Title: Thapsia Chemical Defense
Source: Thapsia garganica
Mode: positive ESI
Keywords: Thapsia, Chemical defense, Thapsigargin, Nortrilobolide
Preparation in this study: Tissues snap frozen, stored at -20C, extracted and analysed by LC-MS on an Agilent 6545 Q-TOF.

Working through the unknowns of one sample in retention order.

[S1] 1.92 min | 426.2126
43.0536,500 <C3H7+>
55.0541,155 <C4H7+>
69.0698,90 <C5H9+>
77.0378,113 <C6H5+>
79.0540,79 <C6H7+>
91.0537,498 <C7H7+>
93.0698,996 <C7H9+>
105.0695,208 <C8H9+>
107.0854,999 <C8H11+>
111.0440,216 <C6H7O2+>
119.0488,92 <C8H7O+>
119.0842,99 <C9H11+>
123.0446,60 <C7H7O2+>
135.0444,73 <C8H7O2+>
135.1165,742 <C10H15+>
139.0386,290 <C7H7O3+>
149.0230,169 <C8H5O3+>
154.0772,82
169.1000,58 <C13H13+>
171.0791,100 <C12H11O+>
177.0174,75 <C9H5O4+>
181.0490,83 <C9H9O4+>
181.0614,76
185.0956,60 <C13H13O+>
195.0800,67 <C14H11O+>
199.0754,115 <C13H11O2+>
213.0906,128 <C14H13O2+>
227.0681,91
Annotation: C21H32NO8+; most likely C21H28O8 as [M+NH4]+. No structure assigned. A better scan would help confirm this.

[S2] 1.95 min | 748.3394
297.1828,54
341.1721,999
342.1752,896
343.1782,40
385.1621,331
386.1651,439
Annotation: Ranked ion formulas (unconfirmed): C38H51N3NaO11+ (score 0.24, explains 94%). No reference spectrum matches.

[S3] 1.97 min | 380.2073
81.0687,66 <C6H9+>
138.1353,42
145.1000,74 <C11H13+>
197.1319,467 <C15H17+ loss of C5H13NO6>
205.1212,55 <C13H17O2+ loss of C7H13NO4>
211.1471,600 <C16H19+ loss of C4H11NO6>
231.1019,88
239.1426,554 <C17H19O+ loss of C3H11NO5>
240.1448,42
267.1376,130 <C18H19O2+ loss of C2H11NO4>
271.1690,999 <C18H23O2+ loss of C2H7NO4>
272.1717,48
285.1479,133 <C18H21O3+ loss of C2H9NO3>
299.1638,165 <C19H23O3+ loss of CH7NO3>
313.1443,113
317.1740,66 <C19H25O4+ loss of CH5NO2>
327.1590,209 <C20H23O4+ loss of 2 H2O + NH3>
Annotation: C20H30NO6+; most likely C20H26O6 as [M+NH4]+. No structure assigned.
